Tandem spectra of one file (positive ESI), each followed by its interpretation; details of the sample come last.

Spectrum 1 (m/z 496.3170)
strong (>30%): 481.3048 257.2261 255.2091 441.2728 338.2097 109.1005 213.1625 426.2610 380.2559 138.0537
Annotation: Formula candidates: C29H42N3O4+ 0.45; C26H46N3O4S+ 0.19. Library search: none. Eluted at 12.8 min.

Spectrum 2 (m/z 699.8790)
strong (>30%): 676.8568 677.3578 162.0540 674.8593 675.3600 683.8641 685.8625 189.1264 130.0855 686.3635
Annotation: Formula: undetermined. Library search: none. Eluted at 12.4 min.

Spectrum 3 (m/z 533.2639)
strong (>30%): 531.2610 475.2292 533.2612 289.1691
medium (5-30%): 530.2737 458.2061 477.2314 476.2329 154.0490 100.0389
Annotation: By mass alone: 100.0389 C4H6NO2+. Formula: undetermined. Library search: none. Eluted at 12.7 min.

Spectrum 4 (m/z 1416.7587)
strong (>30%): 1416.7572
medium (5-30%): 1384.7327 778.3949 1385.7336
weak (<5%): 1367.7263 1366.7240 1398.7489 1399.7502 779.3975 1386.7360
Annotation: [M+H]+ of C66H105N13O21; a weak lead is CCC(C)C=C(C)C=CC(O)C(C)(O)C(=O)NCC(=O)NC(C(=O)NC(C(=O)NC(C(=O)NC1C(=O)NC(COC)C(=O)NCC(=O)NC(C)C(=O)N(C)C(C(C)O)C(=O)NC(C(OC)c2ccc(O)cc2)C(=O)N2CCCCC2C(=O)OC1C(C)C)C(C)C(C)C(N)=O)C(C)N)C(C)O or something close to it. Likely class: Peptidomimetics. Estimated probability 0.53. Eluted at 13.0 min.
Peaks:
  1416.7572 C66H106N13O21+ (precursor)
  1398.7489 C66H104N13O20+ (H2O lost)
  1384.7327 C65H102N13O20+ (CH4O lost)
  1366.7240 C65H100N13O19+ (CH6O2 lost)
Candidates, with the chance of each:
  CCC(C)C=C(C)C=CC(O)C(C)(O)C(=O)NCC(=O)NC(C(=O)NC(C(=O)NC(C(=O)NC1C(=O)NC(COC)C(=O)NCC(=O)NC(C)C(=O)N(C)C(C(C)O)C(=O)NC(C(OC)c2ccc(O)cc2)C(=O)N2CCCCC2C(=O)OC1C(C)C)C(C)C(C)C(N)=O)C(C)N)C(C)O as [M+H]+, p=0.53
  papuamide C, CC=C(NC(=O)C(NC(=O)CNC(=O)C(C)(O)C(O)C=CC(C)=CC(C)CC)C(C)O)C(=O)NC(C(=O)NC1C(=O)NC(COC)C(=O)NCC(=O)NC(C)C(=O)N(C)C(C(C)O)C(=O)NC(C(OC)c2ccc(O)cc2)C(=O)N2CCCCC2C(=O)OC1C(C)C)C(C)C(C)C(N)=O as [M+NH4]+, p=0.07
  CCC(C)C=C(C)C=CC(O)C(C)(O)C(=O)NCC(=O)NC(C(=O)NC(C(=O)NC(C(=O)NC1C(=O)NC(COC)C(=O)NCC(=O)NC(C)C(=O)N(C)C(C(C)O)C(=O)NC(Cc2ccc(O)c(OC)c2)C(=O)N2CCCCC2C(=O)OC1C(C)C)C(C)C(C)C(N)=O)C(C)N)C(C)O as [M+H]+, p=0.06
  none of these, p=0.34

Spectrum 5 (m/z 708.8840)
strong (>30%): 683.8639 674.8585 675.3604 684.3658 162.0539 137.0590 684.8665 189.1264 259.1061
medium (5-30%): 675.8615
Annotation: Formula: undetermined. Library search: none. Eluted at 12.9 min.

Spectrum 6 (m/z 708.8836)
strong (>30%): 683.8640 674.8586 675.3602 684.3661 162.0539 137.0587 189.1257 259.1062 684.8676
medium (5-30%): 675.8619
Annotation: Formula: undetermined. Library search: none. Eluted at 12.9 min.

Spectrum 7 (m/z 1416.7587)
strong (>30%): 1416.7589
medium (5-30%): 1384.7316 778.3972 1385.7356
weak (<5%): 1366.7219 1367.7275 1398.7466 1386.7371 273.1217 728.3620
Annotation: [M+H]+ of C66H105N13O21; a weak lead is CCC(C)C=C(C)C=CC(O)C(C)(O)C(=O)NCC(=O)NC(C(=O)NC(C(=O)NC(C(=O)NC1C(=O)NC(COC)C(=O)NCC(=O)NC(C)C(=O)N(C)C(C(C)O)C(=O)NC(C(OC)c2ccc(O)cc2)C(=O)N2CCCCC2C(=O)OC1C(C)C)C(C)C(C)C(N)=O)C(C)N)C(C)O or something close to it. Estimated probability 0.53. Eluted at 12.5 min.
Peaks:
  1416.7589 C66H106N13O21+ (precursor)
  1398.7466 C66H104N13O20+ (H2O lost)
  1384.7316 C65H102N13O20+ (CH4O lost)
  1366.7219 C65H100N13O19+ (CH6O2 lost)
Candidates, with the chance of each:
  CCC(C)C=C(C)C=CC(O)C(C)(O)C(=O)NCC(=O)NC(C(=O)NC(C(=O)NC(C(=O)NC1C(=O)NC(COC)C(=O)NCC(=O)NC(C)C(=O)N(C)C(C(C)O)C(=O)NC(C(OC)c2ccc(O)cc2)C(=O)N2CCCCC2C(=O)OC1C(C)C)C(C)C(C)C(N)=O)C(C)N)C(C)O as [M+H]+, p=0.53
  papuamide C, CC=C(NC(=O)C(NC(=O)CNC(=O)C(C)(O)C(O)C=CC(C)=CC(C)CC)C(C)O)C(=O)NC(C(=O)NC1C(=O)NC(COC)C(=O)NCC(=O)NC(C)C(=O)N(C)C(C(C)O)C(=O)NC(C(OC)c2ccc(O)cc2)C(=O)N2CCCCC2C(=O)OC1C(C)C)C(C)C(C)C(N)=O as [M+NH4]+, p=0.07
  CCC(C)C=C(C)C=CC(O)C(C)(O)C(=O)NCC(=O)NC(C(=O)NC(C(=O)NC(C(=O)NC1C(=O)NC(COC)C(=O)NCC(=O)NC(C)C(=O)N(C)C(C(C)O)C(=O)NC(Cc2ccc(O)c(OC)c2)C(=O)N2CCCCC2C(=O)OC1C(C)C)C(C)C(C)C(N)=O)C(C)N)C(C)O as [M+H]+, p=0.06
  none of these, p=0.34

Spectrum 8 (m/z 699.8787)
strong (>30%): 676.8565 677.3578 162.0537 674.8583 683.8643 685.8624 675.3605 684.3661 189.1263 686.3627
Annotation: Formula: undetermined. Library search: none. Eluted at 13.0 min.

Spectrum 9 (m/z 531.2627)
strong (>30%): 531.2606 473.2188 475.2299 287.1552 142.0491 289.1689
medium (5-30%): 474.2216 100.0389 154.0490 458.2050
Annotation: By mass alone: 100.0389 C4H6NO2+. Formula: undetermined. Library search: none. Eluted at 12.6 min.

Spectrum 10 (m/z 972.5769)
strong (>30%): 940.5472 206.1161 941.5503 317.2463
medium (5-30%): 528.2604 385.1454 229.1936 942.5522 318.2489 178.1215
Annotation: Losses from the precursor: CH4O to 940.5472. Formula: undetermined. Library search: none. Eluted at 12.4 min.

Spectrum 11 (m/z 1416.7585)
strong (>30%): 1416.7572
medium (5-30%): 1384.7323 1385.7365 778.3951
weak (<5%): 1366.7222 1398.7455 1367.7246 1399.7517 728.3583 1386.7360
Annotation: [M+H]+ of C66H105N13O21; a weak lead is CCC(C)C=C(C)C=CC(O)C(C)(O)C(=O)NCC(=O)NC(C(=O)NC(C(=O)NC(C(=O)NC1C(=O)NC(COC)C(=O)NCC(=O)NC(C)C(=O)N(C)C(C(C)O)C(=O)NC(C(OC)c2ccc(O)cc2)C(=O)N2CCCCC2C(=O)OC1C(C)C)C(C)C(C)C(N)=O)C(C)N)C(C)O or something close to it. Likely class: Peptidomimetics. Estimated probability 0.53. Eluted at 12.4 min.
Peaks:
  1416.7572 C66H106N13O21+ (precursor)
  1398.7455 C66H104N13O20+ (H2O lost)
  1384.7323 C65H102N13O20+ (CH4O lost)
  1366.7222 C65H100N13O19+ (CH6O2 lost)
Candidates, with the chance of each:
  CCC(C)C=C(C)C=CC(O)C(C)(O)C(=O)NCC(=O)NC(C(=O)NC(C(=O)NC(C(=O)NC1C(=O)NC(COC)C(=O)NCC(=O)NC(C)C(=O)N(C)C(C(C)O)C(=O)NC(C(OC)c2ccc(O)cc2)C(=O)N2CCCCC2C(=O)OC1C(C)C)C(C)C(C)C(N)=O)C(C)N)C(C)O as [M+H]+, p=0.53
  papuamide C, CC=C(NC(=O)C(NC(=O)CNC(=O)C(C)(O)C(O)C=CC(C)=CC(C)CC)C(C)O)C(=O)NC(C(=O)NC1C(=O)NC(COC)C(=O)NCC(=O)NC(C)C(=O)N(C)C(C(C)O)C(=O)NC(C(OC)c2ccc(O)cc2)C(=O)N2CCCCC2C(=O)OC1C(C)C)C(C)C(C)C(N)=O as [M+NH4]+, p=0.07
  CCC(C)C=C(C)C=CC(O)C(C)(O)C(=O)NCC(=O)NC(C(=O)NC(C(=O)NC(C(=O)NC1C(=O)NC(COC)C(=O)NCC(=O)NC(C)C(=O)N(C)C(C(C)O)C(=O)NC(Cc2ccc(O)c(OC)c2)C(=O)N2CCCCC2C(=O)OC1C(C)C)C(C)C(C)C(N)=O)C(C)N)C(C)O as [M+H]+, p=0.06
  none of these, p=0.34

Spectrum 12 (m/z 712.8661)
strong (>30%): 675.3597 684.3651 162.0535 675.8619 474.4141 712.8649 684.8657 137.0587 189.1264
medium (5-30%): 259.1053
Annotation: Losses from the precursor: CO to 684.8657. Formula: undetermined. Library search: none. Eluted at 13.3 min.

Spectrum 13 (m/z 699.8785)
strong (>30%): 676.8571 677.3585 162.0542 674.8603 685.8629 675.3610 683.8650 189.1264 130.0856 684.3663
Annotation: Formula: undetermined. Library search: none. Eluted at 12.5 min.

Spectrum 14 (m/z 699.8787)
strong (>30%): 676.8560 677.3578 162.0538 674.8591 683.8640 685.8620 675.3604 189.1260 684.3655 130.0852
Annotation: Formula: undetermined. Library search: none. Eluted at 13.5 min.

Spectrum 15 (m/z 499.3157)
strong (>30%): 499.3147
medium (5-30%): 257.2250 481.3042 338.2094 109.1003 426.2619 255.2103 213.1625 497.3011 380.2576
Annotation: Ion C29H43N2O5+, likely [M+H]+ of C29H42N2O5; structure open. Estimated probability 0.89. Eluted at 12.8 min.
Peaks:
  499.3147 C29H43N2O5+ (precursor)
  481.3042 C29H41N2O4+ (H2O lost)
  426.2619 C26H36NO4+ (C3H7NO lost)
  380.2576 C25H34NO2+
  338.2094 C22H28NO2+
  257.2250 C19H29+
  255.2103 C19H27+
  213.1625 C16H21+
  109.1003 C8H13+

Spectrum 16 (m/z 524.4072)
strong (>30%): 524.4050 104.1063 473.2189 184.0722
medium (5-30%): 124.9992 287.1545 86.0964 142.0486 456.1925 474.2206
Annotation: Ion C27H59NO6P+, likely [M+H]+ of C27H58NO6P; structure open. Likely class: Glycerophospholipids. Estimated probability 0.87. Eluted at 12.8 min.
Peaks:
  524.4050 C27H59NO6P+ (precursor)
  184.0722 C5H15NO4P+
  142.0486 C6H8NO3+
  124.9992 C2H6O4P+
  104.1063 C5H14NO+
  86.0964 C5H12N+

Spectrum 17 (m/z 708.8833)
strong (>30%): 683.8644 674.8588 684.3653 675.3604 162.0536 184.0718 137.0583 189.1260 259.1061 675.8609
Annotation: Formula: undetermined. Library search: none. Eluted at 13.4 min.

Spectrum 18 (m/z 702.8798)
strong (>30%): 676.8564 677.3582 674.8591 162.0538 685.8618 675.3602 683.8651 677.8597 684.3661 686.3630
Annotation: Formula: undetermined. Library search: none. Eluted at 12.5 min.

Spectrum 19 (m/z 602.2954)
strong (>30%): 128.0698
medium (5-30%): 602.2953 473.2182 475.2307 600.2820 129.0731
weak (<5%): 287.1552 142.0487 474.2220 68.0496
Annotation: Formula candidates: C29H48NO10S+ 0.09. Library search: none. Eluted at 12.4 min.

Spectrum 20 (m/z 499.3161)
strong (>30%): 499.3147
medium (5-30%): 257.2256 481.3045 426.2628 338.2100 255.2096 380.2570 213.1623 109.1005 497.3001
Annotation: Ion C29H43N2O5+, likely [M+H]+ of C29H42N2O5; structure open. Estimated probability 0.89. Eluted at 12.8 min.
Peaks:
  499.3147 C29H43N2O5+ (precursor)
  481.3045 C29H41N2O4+ (H2O lost)
  426.2628 C26H36NO4+ (C3H7NO lost)
  380.2570 C25H34NO2+
  338.2100 C22H28NO2+
  257.2256 C19H29+
  255.2096 C19H27+
  213.1623 C16H21+
  109.1005 C8H13+

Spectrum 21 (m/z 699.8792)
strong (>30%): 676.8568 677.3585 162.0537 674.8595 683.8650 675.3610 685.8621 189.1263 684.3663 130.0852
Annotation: Formula: undetermined. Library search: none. Eluted at 13.0 min.

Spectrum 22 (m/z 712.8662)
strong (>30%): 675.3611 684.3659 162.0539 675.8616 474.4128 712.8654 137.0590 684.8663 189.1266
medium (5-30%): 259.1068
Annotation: Losses from the precursor: CO to 684.8663. Formula: undetermined. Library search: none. Eluted at 13.3 min.

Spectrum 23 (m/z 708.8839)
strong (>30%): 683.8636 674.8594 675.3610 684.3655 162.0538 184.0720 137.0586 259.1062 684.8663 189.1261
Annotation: Formula: undetermined. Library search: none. Eluted at 13.4 min.

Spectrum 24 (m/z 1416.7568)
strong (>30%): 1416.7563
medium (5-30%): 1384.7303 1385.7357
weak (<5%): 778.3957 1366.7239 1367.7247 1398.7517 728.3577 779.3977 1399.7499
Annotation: [M+H]+ of C66H105N13O21; a weak lead is CCC(C)C=C(C)C=CC(O)C(C)(O)C(=O)NCC(=O)NC(C(=O)NC(C(=O)NC(C(=O)NC1C(=O)NC(COC)C(=O)NCC(=O)NC(C)C(=O)N(C)C(C(C)O)C(=O)NC(C(OC)c2ccc(O)cc2)C(=O)N2CCCCC2C(=O)OC1C(C)C)C(C)C(C)C(N)=O)C(C)N)C(C)O or something close to it. Likely class: Peptidomimetics. Estimated probability 0.53. Eluted at 13.6 min.
Peaks:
  1416.7563 C66H106N13O21+ (precursor)
  1398.7517 C66H104N13O20+ (H2O lost)
  1384.7303 C65H102N13O20+ (CH4O lost)
  1366.7239 C65H100N13O19+ (CH6O2 lost)
Candidates, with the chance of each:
  CCC(C)C=C(C)C=CC(O)C(C)(O)C(=O)NCC(=O)NC(C(=O)NC(C(=O)NC(C(=O)NC1C(=O)NC(COC)C(=O)NCC(=O)NC(C)C(=O)N(C)C(C(C)O)C(=O)NC(C(OC)c2ccc(O)cc2)C(=O)N2CCCCC2C(=O)OC1C(C)C)C(C)C(C)C(N)=O)C(C)N)C(C)O as [M+H]+, p=0.53
  papuamide C, CC=C(NC(=O)C(NC(=O)CNC(=O)C(C)(O)C(O)C=CC(C)=CC(C)CC)C(C)O)C(=O)NC(C(=O)NC1C(=O)NC(COC)C(=O)NCC(=O)NC(C)C(=O)N(C)C(C(C)O)C(=O)NC(C(OC)c2ccc(O)cc2)C(=O)N2CCCCC2C(=O)OC1C(C)C)C(C)C(C)C(N)=O as [M+NH4]+, p=0.07
  CCC(C)C=C(C)C=CC(O)C(C)(O)C(=O)NCC(=O)NC(C(=O)NC(C(=O)NC(C(=O)NC1C(=O)NC(COC)C(=O)NCC(=O)NC(C)C(=O)N(C)C(C(C)O)C(=O)NC(Cc2ccc(O)c(OC)c2)C(=O)N2CCCCC2C(=O)OC1C(C)C)C(C)C(C)C(N)=O)C(C)N)C(C)O as [M+H]+, p=0.06
  none of these, p=0.34

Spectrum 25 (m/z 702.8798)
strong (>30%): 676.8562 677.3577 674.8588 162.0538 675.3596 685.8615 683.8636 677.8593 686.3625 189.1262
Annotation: Formula: undetermined. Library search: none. Eluted at 12.5 min.

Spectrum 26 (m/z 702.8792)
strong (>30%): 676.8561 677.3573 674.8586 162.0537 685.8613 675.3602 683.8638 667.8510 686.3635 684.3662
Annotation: Formula: undetermined. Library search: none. Eluted at 13.1 min.

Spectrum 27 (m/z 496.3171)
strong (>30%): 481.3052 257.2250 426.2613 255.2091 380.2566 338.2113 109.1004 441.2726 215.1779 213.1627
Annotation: Ion formula probably C32H43NNaO2+. Another ion of the same compound would help confirm this. Estimated probability 0.50. Eluted at 12.8 min.
Peaks:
  338.2113 C22H28NO2+
  213.1627 C16H21+
  109.1004 C8H13+

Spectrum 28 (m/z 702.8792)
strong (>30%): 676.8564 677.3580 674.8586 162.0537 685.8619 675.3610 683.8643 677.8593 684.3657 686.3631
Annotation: Formula: undetermined. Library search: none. Eluted at 13.0 min.

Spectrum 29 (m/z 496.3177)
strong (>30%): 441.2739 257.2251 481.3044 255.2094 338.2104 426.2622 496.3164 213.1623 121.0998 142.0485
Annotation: Ion formula probably C32H43NNaO2+. Another ion of the same compound would help confirm this. Estimated probability 0.68. Eluted at 12.8 min.
Peaks:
  496.3164 C32H43NNaO2+ (precursor)
  121.0998 C9H13+

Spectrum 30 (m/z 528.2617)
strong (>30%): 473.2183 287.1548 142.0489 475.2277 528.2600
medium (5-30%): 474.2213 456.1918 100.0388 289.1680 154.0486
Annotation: Formula: undetermined. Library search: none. Eluted at 12.9 min.

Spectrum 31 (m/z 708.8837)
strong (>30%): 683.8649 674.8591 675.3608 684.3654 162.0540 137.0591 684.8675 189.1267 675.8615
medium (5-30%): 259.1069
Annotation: Formula: undetermined. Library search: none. Eluted at 12.3 min.

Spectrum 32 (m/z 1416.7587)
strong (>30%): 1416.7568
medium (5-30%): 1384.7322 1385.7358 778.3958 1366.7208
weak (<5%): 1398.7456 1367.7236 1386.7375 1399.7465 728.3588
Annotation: [M+H]+ of C66H105N13O21; a weak lead is CCC(C)C=C(C)C=CC(O)C(C)(O)C(=O)NCC(=O)NC(C(=O)NC(C(=O)NC(C(=O)NC1C(=O)NC(COC)C(=O)NCC(=O)NC(C)C(=O)N(C)C(C(C)O)C(=O)NC(C(OC)c2ccc(O)cc2)C(=O)N2CCCCC2C(=O)OC1C(C)C)C(C)C(C)C(N)=O)C(C)N)C(C)O or something close to it. Likely class: Peptidomimetics. Estimated probability 0.53. Eluted at 13.0 min.
Peaks:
  1416.7568 C66H106N13O21+ (precursor)
  1398.7456 C66H104N13O20+ (H2O lost)
  1384.7322 C65H102N13O20+ (CH4O lost)
  1366.7208 C65H100N13O19+ (CH6O2 lost)
Candidates, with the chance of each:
  CCC(C)C=C(C)C=CC(O)C(C)(O)C(=O)NCC(=O)NC(C(=O)NC(C(=O)NC(C(=O)NC1C(=O)NC(COC)C(=O)NCC(=O)NC(C)C(=O)N(C)C(C(C)O)C(=O)NC(C(OC)c2ccc(O)cc2)C(=O)N2CCCCC2C(=O)OC1C(C)C)C(C)C(C)C(N)=O)C(C)N)C(C)O as [M+H]+, p=0.53
  papuamide C, CC=C(NC(=O)C(NC(=O)CNC(=O)C(C)(O)C(O)C=CC(C)=CC(C)CC)C(C)O)C(=O)NC(C(=O)NC1C(=O)NC(COC)C(=O)NCC(=O)NC(C)C(=O)N(C)C(C(C)O)C(=O)NC(C(OC)c2ccc(O)cc2)C(=O)N2CCCCC2C(=O)OC1C(C)C)C(C)C(C)C(N)=O as [M+NH4]+, p=0.07
  CCC(C)C=C(C)C=CC(O)C(C)(O)C(=O)NCC(=O)NC(C(=O)NC(C(=O)NC(C(=O)NC1C(=O)NC(COC)C(=O)NCC(=O)NC(C)C(=O)N(C)C(C(C)O)C(=O)NC(Cc2ccc(O)c(OC)c2)C(=O)N2CCCCC2C(=O)OC1C(C)C)C(C)C(C)C(N)=O)C(C)N)C(C)O as [M+H]+, p=0.06
  none of these, p=0.34

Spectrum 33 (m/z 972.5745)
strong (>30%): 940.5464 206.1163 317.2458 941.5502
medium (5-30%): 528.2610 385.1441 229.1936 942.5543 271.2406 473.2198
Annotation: Losses from the precursor: CH4O to 940.5464. Formula: undetermined. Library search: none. Eluted at 12.4 min.

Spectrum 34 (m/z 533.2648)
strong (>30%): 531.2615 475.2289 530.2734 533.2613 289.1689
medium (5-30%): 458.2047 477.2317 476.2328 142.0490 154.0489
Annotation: Formula: undetermined. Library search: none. Eluted at 13.2 min.

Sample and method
Sample origin: Corallistidae (sponge)
Setting: Solomon Islands
Extract: dichloromethane-methanol (1:1)
Material: frozen sponge tissue
Method: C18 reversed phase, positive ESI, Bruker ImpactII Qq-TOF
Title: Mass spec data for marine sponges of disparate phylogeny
